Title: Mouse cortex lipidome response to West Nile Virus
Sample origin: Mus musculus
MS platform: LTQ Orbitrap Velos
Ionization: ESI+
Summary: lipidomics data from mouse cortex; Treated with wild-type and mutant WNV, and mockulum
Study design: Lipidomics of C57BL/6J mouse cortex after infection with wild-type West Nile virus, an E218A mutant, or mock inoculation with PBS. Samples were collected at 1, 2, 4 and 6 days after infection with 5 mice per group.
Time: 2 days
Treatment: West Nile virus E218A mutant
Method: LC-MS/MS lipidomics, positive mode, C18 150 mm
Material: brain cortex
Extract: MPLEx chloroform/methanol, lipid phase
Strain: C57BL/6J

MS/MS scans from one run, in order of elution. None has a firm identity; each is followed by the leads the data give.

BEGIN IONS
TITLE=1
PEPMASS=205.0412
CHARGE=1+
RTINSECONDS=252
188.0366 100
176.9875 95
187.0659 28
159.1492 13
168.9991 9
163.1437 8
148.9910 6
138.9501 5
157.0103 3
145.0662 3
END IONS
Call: Ion formula C12H10ClO+; adduct and structure open. This scan alone may not settle the call. Some main peaks are unassigned, so the spectrum may be mixed.

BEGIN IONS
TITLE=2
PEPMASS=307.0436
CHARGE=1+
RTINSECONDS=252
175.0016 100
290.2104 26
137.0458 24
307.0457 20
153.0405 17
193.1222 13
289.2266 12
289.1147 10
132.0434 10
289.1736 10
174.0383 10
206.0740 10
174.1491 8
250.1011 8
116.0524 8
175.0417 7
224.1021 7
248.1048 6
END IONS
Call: Neutral losses: C5H8O4 to 175.0016. Low-mass fragments fit 137.0458 C5H5N4O+. No confident formula. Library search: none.

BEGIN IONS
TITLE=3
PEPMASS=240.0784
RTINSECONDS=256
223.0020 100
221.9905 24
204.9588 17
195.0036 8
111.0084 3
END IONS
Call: Ion formula C12H15ClNO2+; adduct and structure open. This scan alone may not settle the call. Some main peaks are unassigned, so the spectrum may be mixed.

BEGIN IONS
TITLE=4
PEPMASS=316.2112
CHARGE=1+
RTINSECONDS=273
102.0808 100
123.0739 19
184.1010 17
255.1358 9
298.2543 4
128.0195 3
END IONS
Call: Ion formula probably C16H30NO5+. This scan alone may not settle the call. Some main peaks are unassigned, so the spectrum may be mixed.

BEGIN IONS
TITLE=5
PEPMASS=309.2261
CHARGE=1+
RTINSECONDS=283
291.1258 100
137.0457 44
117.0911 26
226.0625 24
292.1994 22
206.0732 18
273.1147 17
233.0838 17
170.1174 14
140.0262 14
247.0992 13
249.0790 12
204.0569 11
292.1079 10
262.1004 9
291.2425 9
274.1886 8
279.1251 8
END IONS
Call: Low-mass fragments fit 117.0911 C6H13O2+. No confident formula. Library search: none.

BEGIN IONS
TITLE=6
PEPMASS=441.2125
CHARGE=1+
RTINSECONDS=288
441.2148 100 C23H29N4O5+ precursor
358.1408 31 C18H20N3O5+
247.0992 28 C17H13NO+•
164.0262 10
102.0917 9 C5H12NO+
424.1880 9 C23H26N3O5+
302.1953 6
273.9478 6
111.0441 5 C6H7O2+
206.0729 3 C15H10O+•
133.0859 3
101.0599 3 C5H9O2+
135.0206 2
250.8466 2
129.0540 2 C6H9O3+
99.1305 2
246.9754 2
131.0709 2 C6H11O3+
END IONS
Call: Ion formula probably C23H29N4O5+. This scan alone may not settle the call.

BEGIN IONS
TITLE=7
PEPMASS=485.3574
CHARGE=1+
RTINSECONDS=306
485.3584 100 C26H49N2O6+ precursor
102.0915 26 C5H12NO+
302.1962 12 C15H28NO5+ (*OC(=O)CCC(=O)OC1CC(C)(C)N(CCO)C(C)(C)C1)
184.1697 4 C11H22NO+ (*C1CC(C)(C)N(CCO)C(C)(C)C1)
128.1068 1 C7H14NO+
123.1169 1 C9H15+
402.1675 1
424.3057 1
END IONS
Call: Likely CC1(C)CC(OC(=O)CCC(=O)OC2CC(C)(C)N(CCO)C(C)(C)C2)CC(C)(C)N1CCO (C26H48N2O6, [M+H]+). Class: Piperidines.
Ranked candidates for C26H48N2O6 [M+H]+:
CC1(C)CC(OC(=O)CCC(=O)OC2CC(C)(C)N(CCO)C(C)(C)C2)CC(C)(C)N1CCO (0.71)
CCON1C(C)(C)CC(OC(=O)CCC(=O)OC2CC(C)(C)N(OCC)C(C)(C)C2)CC1(C)C (0.04)
other (0.25)

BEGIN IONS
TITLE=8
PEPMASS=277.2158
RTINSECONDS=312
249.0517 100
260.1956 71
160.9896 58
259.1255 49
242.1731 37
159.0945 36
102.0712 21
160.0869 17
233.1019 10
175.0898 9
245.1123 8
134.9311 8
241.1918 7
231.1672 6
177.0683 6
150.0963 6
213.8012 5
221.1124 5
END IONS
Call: Ion formula probably C18H29O2+. This scan alone may not settle the call. Some main peaks are unassigned, so the spectrum may be mixed.

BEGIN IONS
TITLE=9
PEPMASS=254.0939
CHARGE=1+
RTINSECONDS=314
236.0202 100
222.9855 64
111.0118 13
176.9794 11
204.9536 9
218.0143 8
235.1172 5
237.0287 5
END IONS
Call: Ion formula C13H17ClNO2+; adduct and structure open. This scan alone may not settle the call. Some main peaks are unassigned, so the spectrum may be mixed.

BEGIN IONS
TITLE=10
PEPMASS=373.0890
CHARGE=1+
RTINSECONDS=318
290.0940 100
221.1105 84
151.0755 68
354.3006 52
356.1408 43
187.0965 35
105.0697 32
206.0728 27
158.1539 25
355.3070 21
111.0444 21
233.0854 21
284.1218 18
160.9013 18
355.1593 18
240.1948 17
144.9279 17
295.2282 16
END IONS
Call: Low-mass fragments fit 158.1539 C9H20NO+, 111.0444 C6H7O2+, 105.0697 C8H9+. No confident formula. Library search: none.

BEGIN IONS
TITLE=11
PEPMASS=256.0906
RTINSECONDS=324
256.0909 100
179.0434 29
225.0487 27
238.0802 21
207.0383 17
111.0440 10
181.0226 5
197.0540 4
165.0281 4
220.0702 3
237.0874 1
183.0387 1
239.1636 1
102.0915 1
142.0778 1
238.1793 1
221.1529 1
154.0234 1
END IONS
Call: Neutral losses: H2O to 238.0802, CH5N to 225.0487, 2 H2O to 220.0702, C3H9NO2 to 165.0281. No confident formula. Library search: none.

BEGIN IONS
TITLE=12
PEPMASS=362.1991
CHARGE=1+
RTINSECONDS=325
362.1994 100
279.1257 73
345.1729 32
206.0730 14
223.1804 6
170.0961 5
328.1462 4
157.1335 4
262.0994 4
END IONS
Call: Neutral losses: NH3 to 345.1729. Low-mass fragments fit 170.0961 C12H12N+, 157.1335 C8H17N2O+. Formula candidates: C20H29ClN3O+ 0.49. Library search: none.

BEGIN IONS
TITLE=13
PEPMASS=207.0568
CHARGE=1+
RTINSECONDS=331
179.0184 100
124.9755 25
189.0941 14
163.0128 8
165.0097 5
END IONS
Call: Ion formula C12H12ClO+; adduct and structure open. This scan alone may not settle the call. Some main peaks are unassigned, so the spectrum may be mixed.

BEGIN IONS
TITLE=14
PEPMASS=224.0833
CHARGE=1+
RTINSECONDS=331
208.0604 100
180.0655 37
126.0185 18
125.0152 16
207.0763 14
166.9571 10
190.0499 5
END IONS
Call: Ion formula probably C12H15ClNO+. Some main peaks are unassigned, so the spectrum may be mixed.

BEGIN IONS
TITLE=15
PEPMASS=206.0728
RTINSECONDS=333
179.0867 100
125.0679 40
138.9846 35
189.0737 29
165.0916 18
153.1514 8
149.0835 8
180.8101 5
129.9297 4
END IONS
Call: Ion formula C12H13ClN+; adduct and structure open. This scan alone may not settle the call. Some main peaks are unassigned, so the spectrum may be mixed.

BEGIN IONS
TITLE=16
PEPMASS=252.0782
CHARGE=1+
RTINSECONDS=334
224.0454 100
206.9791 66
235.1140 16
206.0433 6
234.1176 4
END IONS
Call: Ion formula C13H15ClNO2+; adduct and structure open. This scan alone may not settle the call.

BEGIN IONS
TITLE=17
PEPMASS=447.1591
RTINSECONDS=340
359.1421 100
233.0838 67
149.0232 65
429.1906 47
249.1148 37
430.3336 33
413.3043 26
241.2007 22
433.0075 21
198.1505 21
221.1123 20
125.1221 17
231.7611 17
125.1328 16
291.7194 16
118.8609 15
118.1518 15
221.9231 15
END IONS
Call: Ion formula probably C24H29Cl2N2O2+. This ion alone may not settle the call.

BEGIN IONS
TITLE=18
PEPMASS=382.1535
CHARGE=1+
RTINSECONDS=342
250.1122 100 C11H16N5S+ (*n1cnc2c(NCC=C(C)C)nc(SC)nc21)
382.1541 42 C16H24N5O4S+ precursor
182.0494 10 C6H8N5S+
232.1180 8
194.0495 7 C7H8N5S+
191.0403 3
END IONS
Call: Likely CSc1nc(NCC=C(C)C)c2ncn(C3OC(CO)C(O)C3O)c2n1 (C16H23N5O4S, [M+H]+). Class: Purine nucleosides.
Ranked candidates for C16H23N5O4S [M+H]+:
CSc1nc(NCC=C(C)C)c2ncn(C3OC(CO)C(O)C3O)c2n1 (0.72)
other (0.28)

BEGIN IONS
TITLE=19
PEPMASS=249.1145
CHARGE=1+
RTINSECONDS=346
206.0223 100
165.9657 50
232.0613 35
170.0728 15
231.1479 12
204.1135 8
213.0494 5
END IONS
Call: Ion formula C14H18ClN2+; adduct and structure open. This scan alone may not settle the call. Some main peaks are unassigned, so the spectrum may be mixed.

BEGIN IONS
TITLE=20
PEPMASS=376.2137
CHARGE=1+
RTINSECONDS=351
376.2152 100 C21H31ClN3O+ precursor
293.1413 68 C16H22ClN2O+
359.1884 32 C21H28ClN2O+
206.0731 16 C12H13ClN+
249.1152 6 C14H18ClN2+
342.1617 5
170.0964 5 C12H12N+
237.1961 5 C14H25N2O+
171.1491 4 C9H19N2O+
154.1226 2
END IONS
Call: C21H31ClN3O+; most likely C21H30ClN3O as [M+H]+. No structure assigned.

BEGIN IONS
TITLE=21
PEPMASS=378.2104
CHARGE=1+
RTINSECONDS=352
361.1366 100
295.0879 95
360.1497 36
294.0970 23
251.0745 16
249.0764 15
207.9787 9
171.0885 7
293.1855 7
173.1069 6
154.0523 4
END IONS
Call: Ion formula probably C21H31ClN3O+. The selected precursor is its M+2 isotope peak.

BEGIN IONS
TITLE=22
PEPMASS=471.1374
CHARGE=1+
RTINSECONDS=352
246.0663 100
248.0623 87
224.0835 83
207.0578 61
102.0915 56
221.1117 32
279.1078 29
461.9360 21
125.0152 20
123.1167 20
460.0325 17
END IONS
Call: Low-mass fragments fit 123.1167 C9H15+, 102.0915 C5H12NO+. No confident formula. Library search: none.

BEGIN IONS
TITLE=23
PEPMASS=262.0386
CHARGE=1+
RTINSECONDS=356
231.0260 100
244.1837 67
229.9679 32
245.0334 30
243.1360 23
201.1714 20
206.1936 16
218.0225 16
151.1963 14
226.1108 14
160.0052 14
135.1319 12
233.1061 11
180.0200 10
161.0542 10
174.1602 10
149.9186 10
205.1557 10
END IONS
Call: No confident formula. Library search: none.

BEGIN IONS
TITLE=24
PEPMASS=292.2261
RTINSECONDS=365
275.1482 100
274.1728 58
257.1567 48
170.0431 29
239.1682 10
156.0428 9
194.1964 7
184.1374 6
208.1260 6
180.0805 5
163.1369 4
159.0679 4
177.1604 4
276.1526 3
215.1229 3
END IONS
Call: Ion formula probably C18H30NO2+. Some main peaks are unassigned, so the spectrum may be mixed.

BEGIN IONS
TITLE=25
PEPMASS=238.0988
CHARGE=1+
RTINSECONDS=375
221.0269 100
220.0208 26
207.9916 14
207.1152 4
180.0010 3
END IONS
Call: Ion formula C13H17ClNO+; adduct and structure open. This scan alone may not settle the call. Some main peaks are unassigned, so the spectrum may be mixed.
